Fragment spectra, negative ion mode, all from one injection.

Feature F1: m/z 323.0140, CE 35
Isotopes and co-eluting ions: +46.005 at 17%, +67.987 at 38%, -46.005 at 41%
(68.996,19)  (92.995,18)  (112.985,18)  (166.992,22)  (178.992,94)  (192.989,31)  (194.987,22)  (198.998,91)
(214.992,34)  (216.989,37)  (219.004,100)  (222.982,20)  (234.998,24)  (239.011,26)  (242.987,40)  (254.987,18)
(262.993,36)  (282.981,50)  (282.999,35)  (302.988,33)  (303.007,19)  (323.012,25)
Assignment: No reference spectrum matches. Formula: undetermined. Mass differences fit HF to 303.007. Eluted at 447 s.

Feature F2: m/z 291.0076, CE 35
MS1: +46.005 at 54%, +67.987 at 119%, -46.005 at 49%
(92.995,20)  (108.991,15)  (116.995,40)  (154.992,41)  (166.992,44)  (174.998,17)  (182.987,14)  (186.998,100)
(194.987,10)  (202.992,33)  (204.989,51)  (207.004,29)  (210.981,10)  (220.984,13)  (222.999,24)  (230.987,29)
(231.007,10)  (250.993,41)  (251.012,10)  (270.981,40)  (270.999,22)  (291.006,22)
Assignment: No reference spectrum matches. Formula: undetermined. Mass differences fit HF to 270.999. Eluted at 450 s.

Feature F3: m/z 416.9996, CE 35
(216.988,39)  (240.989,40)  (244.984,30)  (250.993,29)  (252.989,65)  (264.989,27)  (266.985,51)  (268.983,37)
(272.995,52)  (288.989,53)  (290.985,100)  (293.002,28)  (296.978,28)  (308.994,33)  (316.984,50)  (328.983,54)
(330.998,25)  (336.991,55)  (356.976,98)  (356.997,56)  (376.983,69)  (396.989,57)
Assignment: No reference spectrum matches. Formula: undetermined. Mass differences fit C2H4O2 to 356.976. The spectrum may be mixed. Eluted at 571 s.

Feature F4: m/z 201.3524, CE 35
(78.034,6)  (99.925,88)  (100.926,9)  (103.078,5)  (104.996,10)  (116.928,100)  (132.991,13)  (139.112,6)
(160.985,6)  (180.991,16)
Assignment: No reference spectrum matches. Formula: undetermined. The spectrum may be mixed. Eluted at 598 s.

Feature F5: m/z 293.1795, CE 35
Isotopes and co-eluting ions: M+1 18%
(92.996,2)  (96.960,100)[HO4S-]  (252.990,3)  (272.978,3)  (272.995,2)  (293.178,83)[C14H29O4S- precursor]
Assignment: [M-H]- of C14H30O4S; a weak lead is Myristyl sulfate, CCCCCCCCCCCCCCOS(=O)(=O)O or something close to it. Likely class: Organic sulfuric acids and derivatives. Eluted at 615 s.
Chance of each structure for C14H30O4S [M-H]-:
  Myristyl sulfate, CCCCCCCCCCCCCCOS(=O)(=O)O, p=58%
  sodium-tetradecyl-sulfate, CCCCC(CC)CCC(CC(C)C)OS(=O)(=O)O, p=23%
  not listed, p=19%

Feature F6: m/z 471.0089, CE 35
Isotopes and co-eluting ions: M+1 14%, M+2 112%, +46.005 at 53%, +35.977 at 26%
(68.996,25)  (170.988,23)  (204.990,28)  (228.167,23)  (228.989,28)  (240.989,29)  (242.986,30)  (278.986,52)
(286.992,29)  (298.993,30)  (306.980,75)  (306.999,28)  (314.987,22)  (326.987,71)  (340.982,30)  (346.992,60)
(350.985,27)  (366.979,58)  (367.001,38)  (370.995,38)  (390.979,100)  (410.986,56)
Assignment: Reads as inorganic or metal-containing ion. A better scan would help confirm this. Eluted at 627 s.

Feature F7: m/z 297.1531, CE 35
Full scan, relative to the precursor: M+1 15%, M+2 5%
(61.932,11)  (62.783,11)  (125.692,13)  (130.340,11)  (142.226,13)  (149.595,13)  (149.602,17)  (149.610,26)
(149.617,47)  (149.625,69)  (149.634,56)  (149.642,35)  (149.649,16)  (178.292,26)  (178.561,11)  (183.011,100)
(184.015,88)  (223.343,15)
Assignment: [M-H]- of C16H26O3S; a weak lead is 4-decan-2-ylbenzenesulfonic acid, CCCCCCCCC(C)c1ccc(S(=O)(=O)O)cc1 or something close to it. Some main peaks are unassigned, so the spectrum may be mixed. Eluted at 732 s.

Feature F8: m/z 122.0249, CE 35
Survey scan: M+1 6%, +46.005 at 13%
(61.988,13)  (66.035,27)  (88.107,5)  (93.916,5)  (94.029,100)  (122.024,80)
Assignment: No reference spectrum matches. Candidate ion formulas, none certain: C6H4NO2- (score 0.84, explains 65%). If C6H4NO2-: peaks explained: 94.029 C5H4NO-, 66.035 C4H4N-. Mass differences fit CO to 94.029. Eluted at 756 s.

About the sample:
Source: Homo sapiens
Acquired on: Thermo Orbitrap Fusion Lumos Tribrid
Study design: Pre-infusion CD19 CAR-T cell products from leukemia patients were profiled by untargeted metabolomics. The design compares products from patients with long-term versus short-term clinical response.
Run details: clinical group: leukemia; method: reversed-phase negative mode; material: pre-infusion CD19 CAR-T cells; sample source: CAR-T cells; outcome: Short term responders
Project: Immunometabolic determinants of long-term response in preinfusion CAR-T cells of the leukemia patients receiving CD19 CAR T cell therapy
